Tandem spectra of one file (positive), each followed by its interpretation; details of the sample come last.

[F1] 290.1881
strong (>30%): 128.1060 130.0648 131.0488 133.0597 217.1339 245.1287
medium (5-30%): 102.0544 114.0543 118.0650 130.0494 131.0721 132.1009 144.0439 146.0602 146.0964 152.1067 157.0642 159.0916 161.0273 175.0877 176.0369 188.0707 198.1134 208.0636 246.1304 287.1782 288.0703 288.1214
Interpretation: Neutral losses: C2H7N to 245.1287. By mass alone: 102.0544 C4H8NO2+. Retention time: 5.6 min.

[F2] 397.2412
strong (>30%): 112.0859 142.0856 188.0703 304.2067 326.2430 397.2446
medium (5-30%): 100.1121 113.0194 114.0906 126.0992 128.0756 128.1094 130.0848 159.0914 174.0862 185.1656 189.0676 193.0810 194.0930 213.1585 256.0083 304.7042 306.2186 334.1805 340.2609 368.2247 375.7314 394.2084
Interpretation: By mass alone: 100.1121 C6H14N+. Retention time: 6.0 min.

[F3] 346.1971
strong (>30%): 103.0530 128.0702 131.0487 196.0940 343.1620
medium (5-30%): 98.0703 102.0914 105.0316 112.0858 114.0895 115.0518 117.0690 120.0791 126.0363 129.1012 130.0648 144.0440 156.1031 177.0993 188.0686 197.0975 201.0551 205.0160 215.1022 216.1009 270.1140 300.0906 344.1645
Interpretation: Ranked ion formulas (unconfirmed): C20H28NO4+ (score 0.40, explains 71%). Retention time: 6.2 min.

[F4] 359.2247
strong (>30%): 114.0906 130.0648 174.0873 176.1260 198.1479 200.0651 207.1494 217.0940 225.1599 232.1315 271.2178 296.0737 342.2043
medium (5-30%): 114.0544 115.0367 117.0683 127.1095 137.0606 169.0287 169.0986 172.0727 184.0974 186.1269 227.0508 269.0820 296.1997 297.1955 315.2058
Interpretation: By mass alone: 130.0648 C9H8N+. Commonly read as 130.0648 (indole methylene), though other structures fit. Retention time: 6.4 min.

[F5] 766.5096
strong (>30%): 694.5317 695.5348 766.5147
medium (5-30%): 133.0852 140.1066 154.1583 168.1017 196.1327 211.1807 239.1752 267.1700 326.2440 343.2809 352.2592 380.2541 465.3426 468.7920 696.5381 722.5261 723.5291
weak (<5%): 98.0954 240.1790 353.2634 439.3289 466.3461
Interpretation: Neutral losses: CO2 to 722.5261. By mass alone: 154.1583 C10H20N+. Retention time: 6.5 min.

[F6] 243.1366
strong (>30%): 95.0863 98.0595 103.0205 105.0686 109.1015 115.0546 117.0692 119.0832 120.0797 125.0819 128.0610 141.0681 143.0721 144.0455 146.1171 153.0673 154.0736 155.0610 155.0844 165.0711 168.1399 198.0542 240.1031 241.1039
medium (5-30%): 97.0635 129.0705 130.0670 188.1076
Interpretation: By mass alone: 109.1015 C8H13+, 95.0863 C7H11+. Retention time: 6.7 min.

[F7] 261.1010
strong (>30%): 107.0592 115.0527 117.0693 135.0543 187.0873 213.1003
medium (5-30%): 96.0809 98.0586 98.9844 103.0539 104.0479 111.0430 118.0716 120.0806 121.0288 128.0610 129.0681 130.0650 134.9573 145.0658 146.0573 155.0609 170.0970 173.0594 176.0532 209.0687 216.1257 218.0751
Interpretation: By mass alone: 96.0809 C6H10N+. Retention time: 6.9 min.

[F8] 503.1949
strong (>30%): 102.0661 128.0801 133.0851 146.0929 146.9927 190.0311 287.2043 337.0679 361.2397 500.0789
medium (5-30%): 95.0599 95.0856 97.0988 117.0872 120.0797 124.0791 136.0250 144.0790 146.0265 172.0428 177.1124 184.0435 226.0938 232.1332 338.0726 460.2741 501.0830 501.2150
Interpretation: By mass alone: 97.0988 C7H13+, 95.0856 C7H11+. Retention time: 7.0 min.

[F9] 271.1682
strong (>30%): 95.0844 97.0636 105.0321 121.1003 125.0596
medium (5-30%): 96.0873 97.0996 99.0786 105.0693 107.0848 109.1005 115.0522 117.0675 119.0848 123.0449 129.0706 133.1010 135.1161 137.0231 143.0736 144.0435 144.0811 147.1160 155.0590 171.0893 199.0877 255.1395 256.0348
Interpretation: Ranked ion formulas (unconfirmed): C18H23O2+ (score 0.64, explains 75%). Assuming C18H23O2+: fragments: 255.1395 C17H19O2+, 147.1160 C11H15+, 135.1161 C10H15+, 133.1010 C10H13+, 129.0706 C10H9+, 125.0596 C7H9O2+, 123.0449 C7H7O2+, 121.1003 C9H13+, 119.0848 C9H11+, 117.0675 C9H9+, 115.0522 C9H7+, 109.1005 C8H13+, 107.0848 C8H11+, 105.0693 C8H9+, 105.0321 C7H5O+, 99.0786 C6H11O+, 97.0996 C7H13+, 97.0636 C6H9O+, 95.0844 C7H11+. Retention time: 7.7 min.

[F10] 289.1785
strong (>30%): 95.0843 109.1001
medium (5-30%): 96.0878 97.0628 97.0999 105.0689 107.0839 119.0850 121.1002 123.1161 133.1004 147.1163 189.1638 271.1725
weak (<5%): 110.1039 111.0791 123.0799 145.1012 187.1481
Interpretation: Ranked ion formulas (unconfirmed): C18H25O3+ (score 0.74, explains 88%). Assuming C18H25O3+: fragments: 189.1638 C14H21+, 147.1163 C11H15+, 145.1012 C11H13+, 133.1004 C10H13+, 123.1161 C9H15+, 123.0799 C8H11O+, 121.1002 C9H13+, 119.0850 C9H11+, 109.1001 C8H13+, 107.0839 C8H11+, 105.0689 C8H9+, 97.0999 C7H13+, 97.0628 C6H9O+, 95.0843 C7H11+. Retention time: 7.7 min.

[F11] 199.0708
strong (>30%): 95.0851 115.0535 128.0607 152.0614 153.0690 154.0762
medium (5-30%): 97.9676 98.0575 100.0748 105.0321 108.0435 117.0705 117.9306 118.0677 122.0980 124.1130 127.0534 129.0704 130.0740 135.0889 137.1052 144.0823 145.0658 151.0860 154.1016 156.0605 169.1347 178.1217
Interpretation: No annotation. Retention time: 7.8 min.

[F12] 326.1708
strong (>30%): 117.0690 [C9H9+] 326.1750 [C20H24NO3+ (precursor)]
medium (5-30%): 115.0534 [C9H7+] 118.0723 163.0982 164.1068 [C10H14NO+] 191.0944 280.1702 [C19H22NO+]
weak (<5%): 128.0697 [C6H10NO2+] 162.0925 190.0865 281.1744 308.1639 [C20H22NO2+]
Interpretation: Ion formula probably C20H24NO3+. Estimated probability 0.55. Retention time: 7.9 min.

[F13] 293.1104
strong (>30%): 120.0799 [C8H10N+]
medium (5-30%): 95.0836 [C7H11+] 103.0529 [C8H7+] 109.1002 [C8H13+] 117.0692 [C9H9+] 123.0262 [C3H7O5+] 128.0692 [C6H10NO2+] 129.0693 [C10H9+] 134.0445 [C4H8NO4+] 135.0251 173.0337 [C9H5N2O2+] 180.1021 [C10H14NO2+]
weak (<5%): 115.0533 [C9H7+] 121.0627 [C8H9O+] 131.0496 149.0352 [C7H5N2O2+] 163.0771 263.0828
Interpretation: Ion formula probably C14H17N2O5+. Estimated probability 0.57. Retention time: 7.9 min.

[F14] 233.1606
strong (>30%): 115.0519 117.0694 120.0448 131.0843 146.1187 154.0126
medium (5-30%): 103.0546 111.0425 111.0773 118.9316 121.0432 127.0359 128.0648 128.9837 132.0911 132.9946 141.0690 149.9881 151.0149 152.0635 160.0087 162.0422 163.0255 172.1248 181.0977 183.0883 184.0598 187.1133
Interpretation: Ranked ion formulas (unconfirmed): C14H21N2O+ (score 0.11, explains 42%). Retention time: 8.0 min.

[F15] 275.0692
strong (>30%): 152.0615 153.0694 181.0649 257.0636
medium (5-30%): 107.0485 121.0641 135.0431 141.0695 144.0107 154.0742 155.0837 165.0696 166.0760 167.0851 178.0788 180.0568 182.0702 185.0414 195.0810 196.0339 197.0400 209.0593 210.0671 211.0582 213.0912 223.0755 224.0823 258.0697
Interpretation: Ranked ion formulas (unconfirmed): C15H15O3S+ (score 0.26, explains 97%). Retention time: 8.1 min.

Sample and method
Sample origin: Photorhabdus or Xenorhabdus
Acquired on: impact
Preparation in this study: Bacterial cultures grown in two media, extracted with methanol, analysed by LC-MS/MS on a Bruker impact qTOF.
Material: bacterial culture extract
Extract: methanol
Method: Bruker impact qTOF LC-MS/MS
Dataset: PhotoXeno Thai screen
